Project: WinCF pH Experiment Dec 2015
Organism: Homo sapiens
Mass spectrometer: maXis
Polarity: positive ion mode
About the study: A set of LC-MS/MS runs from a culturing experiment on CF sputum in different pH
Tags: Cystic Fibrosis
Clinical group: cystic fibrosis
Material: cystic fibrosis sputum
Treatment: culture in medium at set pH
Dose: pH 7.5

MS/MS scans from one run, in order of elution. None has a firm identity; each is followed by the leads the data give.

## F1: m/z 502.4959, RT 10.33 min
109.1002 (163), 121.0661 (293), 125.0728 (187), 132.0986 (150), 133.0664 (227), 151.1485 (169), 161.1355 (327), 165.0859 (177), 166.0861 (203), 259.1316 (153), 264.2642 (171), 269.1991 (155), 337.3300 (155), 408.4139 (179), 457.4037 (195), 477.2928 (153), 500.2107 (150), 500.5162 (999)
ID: Small ions: 151.1485 C11H19+, 109.1002 C8H13+.

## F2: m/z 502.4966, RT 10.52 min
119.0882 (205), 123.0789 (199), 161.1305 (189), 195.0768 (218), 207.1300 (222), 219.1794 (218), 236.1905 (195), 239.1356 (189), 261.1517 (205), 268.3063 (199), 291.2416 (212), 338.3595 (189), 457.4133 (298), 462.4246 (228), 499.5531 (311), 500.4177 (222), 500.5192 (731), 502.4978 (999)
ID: No confident match or formula.

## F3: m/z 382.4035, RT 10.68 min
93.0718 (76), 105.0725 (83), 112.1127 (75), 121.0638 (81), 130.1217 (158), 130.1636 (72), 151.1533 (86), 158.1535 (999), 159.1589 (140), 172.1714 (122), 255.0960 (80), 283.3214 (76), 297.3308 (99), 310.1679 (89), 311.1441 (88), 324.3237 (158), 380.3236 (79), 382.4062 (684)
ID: Ranked ion formulas (unconfirmed): C25H52NO+, score 0.57. If right, neutral C25H51NO, [M+H]+. If C25H52NO+: main product ions: 324.3237 C21H42NO+, 158.1535 C9H20NO+, 130.1217 C7H16NO+, 112.1127 C7H14N+.

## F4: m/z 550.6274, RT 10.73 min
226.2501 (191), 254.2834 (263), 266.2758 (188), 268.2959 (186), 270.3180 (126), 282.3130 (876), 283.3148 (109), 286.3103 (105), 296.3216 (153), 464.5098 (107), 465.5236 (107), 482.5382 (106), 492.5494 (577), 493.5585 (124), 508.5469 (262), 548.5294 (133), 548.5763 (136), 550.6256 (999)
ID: Ranked ion formulas (unconfirmed): C38H80N+, score 0.25.

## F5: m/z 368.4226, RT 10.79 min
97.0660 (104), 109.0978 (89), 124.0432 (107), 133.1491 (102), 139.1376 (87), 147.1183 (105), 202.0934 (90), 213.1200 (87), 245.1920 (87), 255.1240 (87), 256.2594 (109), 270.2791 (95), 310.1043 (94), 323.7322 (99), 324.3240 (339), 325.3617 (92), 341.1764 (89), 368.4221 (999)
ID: Best ion formula, uncertain: C25H54N+.

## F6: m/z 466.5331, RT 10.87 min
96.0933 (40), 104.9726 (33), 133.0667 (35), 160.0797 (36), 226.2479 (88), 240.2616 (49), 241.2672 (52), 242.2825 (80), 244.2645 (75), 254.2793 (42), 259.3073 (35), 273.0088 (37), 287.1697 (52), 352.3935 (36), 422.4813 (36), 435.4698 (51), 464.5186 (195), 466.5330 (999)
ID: Best ion formula, uncertain: C32H68N+.

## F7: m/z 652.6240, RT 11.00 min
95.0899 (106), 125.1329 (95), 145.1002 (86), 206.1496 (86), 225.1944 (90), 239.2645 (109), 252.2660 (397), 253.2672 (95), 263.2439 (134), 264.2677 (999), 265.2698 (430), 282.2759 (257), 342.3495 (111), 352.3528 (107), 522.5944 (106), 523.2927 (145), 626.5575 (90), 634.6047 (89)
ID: Small ions: 145.1002 C11H13+, 125.1329 C9H17+.

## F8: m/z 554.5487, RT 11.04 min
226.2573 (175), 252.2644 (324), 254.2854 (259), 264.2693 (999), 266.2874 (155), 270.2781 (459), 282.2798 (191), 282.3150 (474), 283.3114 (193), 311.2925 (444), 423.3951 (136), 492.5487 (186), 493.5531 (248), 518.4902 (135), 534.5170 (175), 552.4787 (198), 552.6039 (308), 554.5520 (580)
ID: Ranked ion formulas (unconfirmed): C35H72NO3+, score 0.56. If right, neutral C35H71NO3, [M+H]+. If C35H72NO3+: fragments: 492.5487 C34H70N+, 311.2925 C20H39O2+, 282.3150 C19H40N+, 282.2798 C18H36NO+, 270.2781 C17H36NO+, 264.2693 C18H34N+.

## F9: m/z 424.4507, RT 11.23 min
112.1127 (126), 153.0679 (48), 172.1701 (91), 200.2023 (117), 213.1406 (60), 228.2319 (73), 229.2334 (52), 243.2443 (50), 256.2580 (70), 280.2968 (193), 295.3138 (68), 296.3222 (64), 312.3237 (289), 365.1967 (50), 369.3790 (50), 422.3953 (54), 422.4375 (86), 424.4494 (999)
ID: Small ions: 172.1701 C10H22NO+, 112.1127 C7H14N+. Ranked ion formulas (unconfirmed): C28H58NO+, score 0.42.

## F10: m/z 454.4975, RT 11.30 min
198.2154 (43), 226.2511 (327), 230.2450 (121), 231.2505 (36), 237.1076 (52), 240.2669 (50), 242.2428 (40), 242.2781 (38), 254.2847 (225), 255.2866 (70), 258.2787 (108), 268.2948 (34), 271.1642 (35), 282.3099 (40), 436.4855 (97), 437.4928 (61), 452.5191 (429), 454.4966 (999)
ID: Likely formula C30H63NO ([M+H]+, ion C30H64NO+). This scan alone may not settle the call.
Structure candidates for C30H63NO [M+H]+, most likely first: N-tetradecylhexadecan-1-amine oxide, CCCCCCCCCCCCCCCC[NH+]([O-])CCCCCCCCCCCCCC: 0.20 | N-ethyl-N-tetradecyltetradecan-1-amine oxide, CCCCCCCCCCCCCC[N+]([O-])(CC)CCCCCCCCCCCCCC: 0.09 | something else: 0.71
Annotated peaks: 226.2511 = C15H32N+ | 240.2669 = C16H34N+ | 254.2847 = C17H36N+ | 258.2787 = C16H36NO+ (loss of C14H28) | 436.4855 = C30H62N+ (loss of H2O) | 454.4966 = C30H64NO+ (precursor)

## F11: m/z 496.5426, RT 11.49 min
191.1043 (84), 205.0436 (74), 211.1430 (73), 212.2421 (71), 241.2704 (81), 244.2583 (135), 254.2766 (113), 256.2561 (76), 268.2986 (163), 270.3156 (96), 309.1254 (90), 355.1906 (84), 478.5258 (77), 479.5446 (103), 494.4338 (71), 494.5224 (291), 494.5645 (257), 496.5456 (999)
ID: Best ion formula, uncertain: C33H70NO+.

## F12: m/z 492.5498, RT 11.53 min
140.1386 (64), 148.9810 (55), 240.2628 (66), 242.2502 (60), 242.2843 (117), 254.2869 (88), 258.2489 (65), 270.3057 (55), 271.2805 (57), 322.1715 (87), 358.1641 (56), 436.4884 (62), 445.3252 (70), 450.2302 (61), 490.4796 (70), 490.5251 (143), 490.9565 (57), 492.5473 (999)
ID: Best ion formula, uncertain: C34H70N+. Possibly formed in the source.

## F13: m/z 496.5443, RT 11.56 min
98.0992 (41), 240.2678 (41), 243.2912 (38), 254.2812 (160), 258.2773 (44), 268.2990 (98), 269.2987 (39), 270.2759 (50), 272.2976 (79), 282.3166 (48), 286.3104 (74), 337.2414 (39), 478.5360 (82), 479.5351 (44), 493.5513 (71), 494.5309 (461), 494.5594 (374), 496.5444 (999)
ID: Best ion formula, uncertain: C33H70NO+. This scan alone may not settle the call.

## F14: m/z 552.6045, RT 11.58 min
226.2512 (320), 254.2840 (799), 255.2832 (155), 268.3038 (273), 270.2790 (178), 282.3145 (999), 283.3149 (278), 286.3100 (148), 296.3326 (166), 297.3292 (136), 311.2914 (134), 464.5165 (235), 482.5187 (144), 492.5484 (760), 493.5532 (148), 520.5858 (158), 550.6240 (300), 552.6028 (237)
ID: Best ion formula, uncertain: C37H78NO+.
Annotated peaks: 226.2512 = C15H32N+ | 254.2840 = C17H36N+ | 270.2790 = C17H36NO+ | 282.3145 = C19H40N+ | 286.3100 = C18H40NO+ | 464.5165 = C32H66N+ (loss of C5H12O) | 492.5484 = C34H70N+ (loss of C3H8O) | 552.6028 = C37H78NO+ (precursor)

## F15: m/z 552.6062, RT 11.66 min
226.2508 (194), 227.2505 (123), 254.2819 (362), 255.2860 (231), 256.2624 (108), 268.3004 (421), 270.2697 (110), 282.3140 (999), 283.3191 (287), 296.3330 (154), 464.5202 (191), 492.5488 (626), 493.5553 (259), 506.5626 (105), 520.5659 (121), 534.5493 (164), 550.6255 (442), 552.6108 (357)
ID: Best ion formula, uncertain: C37H78NO+.
Annotated peaks: 226.2508 = C15H32N+ | 254.2819 = C17H36N+ | 256.2624 = C16H34NO+ | 268.3004 = C18H38N+ | 282.3140 = C19H40N+ | 464.5202 = C32H66N+ (loss of C5H12O) | 492.5488 = C34H70N+ (loss of C3H8O) | 506.5626 = C35H72N+ (loss of C2H6O) | 552.6108 = C37H78NO+ (precursor)

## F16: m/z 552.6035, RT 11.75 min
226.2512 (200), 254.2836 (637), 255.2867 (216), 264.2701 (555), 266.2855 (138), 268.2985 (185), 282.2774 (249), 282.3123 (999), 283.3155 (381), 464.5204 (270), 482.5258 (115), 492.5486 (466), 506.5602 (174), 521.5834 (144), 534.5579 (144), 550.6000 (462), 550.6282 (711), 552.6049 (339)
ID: Best ion formula, uncertain: C37H78NO+. This scan alone may not settle the call.

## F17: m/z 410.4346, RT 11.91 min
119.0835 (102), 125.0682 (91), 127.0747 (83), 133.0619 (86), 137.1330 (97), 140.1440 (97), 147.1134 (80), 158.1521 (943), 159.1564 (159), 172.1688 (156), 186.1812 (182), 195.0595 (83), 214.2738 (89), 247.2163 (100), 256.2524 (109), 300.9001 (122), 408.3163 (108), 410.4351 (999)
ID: Best ion formula, uncertain: C27H56NO+. This scan alone may not settle the call. Some main peaks are unassigned, so the spectrum may be mixed.

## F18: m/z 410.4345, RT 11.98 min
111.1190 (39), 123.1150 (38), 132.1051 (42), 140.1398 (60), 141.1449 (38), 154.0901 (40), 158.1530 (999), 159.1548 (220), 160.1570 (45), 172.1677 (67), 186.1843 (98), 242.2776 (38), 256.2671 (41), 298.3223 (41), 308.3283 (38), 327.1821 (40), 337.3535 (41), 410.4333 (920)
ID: Best ion formula, uncertain: C27H56NO+. This scan alone may not settle the call.
Structure candidates for C27H55NO [M+H]+, most likely first: N-octadecylnonanamide, CCCCCCCCCCCCCCCCCCNC(=O)CCCCCCCC: 0.24 | something else: 0.76
Annotated peaks: 158.1530 = C9H20NO+ | 186.1843 = C11H24NO+ | 410.4333 = C27H56NO+ (precursor)

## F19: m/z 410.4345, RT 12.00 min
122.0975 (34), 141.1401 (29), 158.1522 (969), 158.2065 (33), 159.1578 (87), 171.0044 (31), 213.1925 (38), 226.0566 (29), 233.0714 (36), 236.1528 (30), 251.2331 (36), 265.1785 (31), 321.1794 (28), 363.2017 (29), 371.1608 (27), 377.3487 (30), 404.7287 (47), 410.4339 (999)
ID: Best ion formula, uncertain: C27H56NO+. This scan alone may not settle the call.
Structure candidates for C27H55NO [M+H]+, most likely first: N-octadecylnonanamide, CCCCCCCCCCCCCCCCCCNC(=O)CCCCCCCC: 0.24 | something else: 0.76
Annotated peaks: 158.1522 = C9H20NO+ | 410.4339 = C27H56NO+ (precursor)

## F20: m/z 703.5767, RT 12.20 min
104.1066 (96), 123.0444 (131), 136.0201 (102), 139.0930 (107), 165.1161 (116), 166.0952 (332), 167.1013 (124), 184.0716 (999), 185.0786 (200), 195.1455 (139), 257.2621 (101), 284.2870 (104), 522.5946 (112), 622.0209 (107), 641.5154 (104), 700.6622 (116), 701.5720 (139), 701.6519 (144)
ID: Small ions: 123.0444 C7H7O2+, 104.1066 C5H14NO+.

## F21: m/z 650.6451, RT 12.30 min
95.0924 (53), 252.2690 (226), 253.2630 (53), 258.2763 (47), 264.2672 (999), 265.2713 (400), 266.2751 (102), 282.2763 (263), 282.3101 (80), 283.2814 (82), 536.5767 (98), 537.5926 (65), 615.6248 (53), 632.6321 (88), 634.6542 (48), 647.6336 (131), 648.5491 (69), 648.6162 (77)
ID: A weak lead: Cer 42:1;O2, C42H83NO3, [M+H]+.
Annotated peaks: 252.2690 = C17H34N+ | 258.2763 = C16H36NO+ | 264.2672 = C18H34N+ | 282.2763 = C18H36NO+ | 536.5767 = C36H74NO+ (loss of C6H10O2) | 537.5926 = C37H77O+ (loss of C5H7NO2) | 632.6321 = C42H82NO2+ (loss of H2O)

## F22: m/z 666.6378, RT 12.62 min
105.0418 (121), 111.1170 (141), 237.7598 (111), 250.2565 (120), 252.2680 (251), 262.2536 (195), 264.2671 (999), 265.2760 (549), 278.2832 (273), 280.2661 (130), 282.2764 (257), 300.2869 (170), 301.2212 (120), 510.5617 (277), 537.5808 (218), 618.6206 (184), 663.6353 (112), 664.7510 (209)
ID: Likely the lipid Cer 42:1;O3 (C42H83NO4, [M+H]+).
Annotated peaks: 111.1170 = C8H15+ | 252.2680 = C17H34N+ | 262.2536 = C18H32N+ | 264.2671 = C18H34N+ | 278.2832 = C19H36N+ | 282.2764 = C18H36NO+ | 300.2869 = C18H38NO2+ | 510.5617 = C34H72NO+ (loss of C8H12O3)

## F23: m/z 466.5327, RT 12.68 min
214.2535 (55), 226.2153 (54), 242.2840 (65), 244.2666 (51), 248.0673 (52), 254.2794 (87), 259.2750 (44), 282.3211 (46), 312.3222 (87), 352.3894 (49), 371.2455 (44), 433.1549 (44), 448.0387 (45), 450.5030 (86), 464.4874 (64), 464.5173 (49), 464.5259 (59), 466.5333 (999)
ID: Best ion formula, uncertain: C32H68N+.

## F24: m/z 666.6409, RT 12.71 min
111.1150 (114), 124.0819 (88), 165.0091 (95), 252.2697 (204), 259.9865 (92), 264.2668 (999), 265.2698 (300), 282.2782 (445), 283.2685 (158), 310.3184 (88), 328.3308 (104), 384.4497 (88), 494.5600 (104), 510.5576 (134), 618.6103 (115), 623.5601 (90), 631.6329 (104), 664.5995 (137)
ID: Best ion formula, uncertain: C42H84NO4+. This scan alone may not settle the call.
Annotated peaks: 264.2668 = C18H34N+ | 282.2782 = C18H36NO+ | 510.5576 = C34H72NO+ (loss of C8H12O3)

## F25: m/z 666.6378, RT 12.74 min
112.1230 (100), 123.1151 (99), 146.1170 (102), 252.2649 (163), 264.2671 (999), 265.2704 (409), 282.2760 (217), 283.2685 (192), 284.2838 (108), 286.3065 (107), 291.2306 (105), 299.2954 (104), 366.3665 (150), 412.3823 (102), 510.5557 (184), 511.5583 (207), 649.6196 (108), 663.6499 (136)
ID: Likely the lipid Cer 42:1;O3 (C42H83NO4, [M+H]+).

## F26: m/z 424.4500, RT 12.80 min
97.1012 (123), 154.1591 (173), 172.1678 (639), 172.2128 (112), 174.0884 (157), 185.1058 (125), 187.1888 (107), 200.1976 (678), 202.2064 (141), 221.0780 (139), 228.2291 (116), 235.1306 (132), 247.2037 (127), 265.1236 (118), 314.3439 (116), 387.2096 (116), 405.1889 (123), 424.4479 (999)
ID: Best ion formula, uncertain: C28H58NO+. This scan alone may not settle the call.

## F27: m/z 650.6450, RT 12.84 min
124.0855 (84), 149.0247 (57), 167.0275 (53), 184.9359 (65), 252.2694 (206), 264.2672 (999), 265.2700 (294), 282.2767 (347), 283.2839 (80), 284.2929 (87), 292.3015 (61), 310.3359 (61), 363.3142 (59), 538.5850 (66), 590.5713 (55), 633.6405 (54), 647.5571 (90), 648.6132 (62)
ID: A weak lead: Cer 42:1;O2, C42H83NO3, [M+H]+.
Annotated peaks: 252.2694 = C17H34N+ | 264.2672 = C18H34N+ | 282.2767 = C18H36NO+ | 284.2929 = C18H38NO+
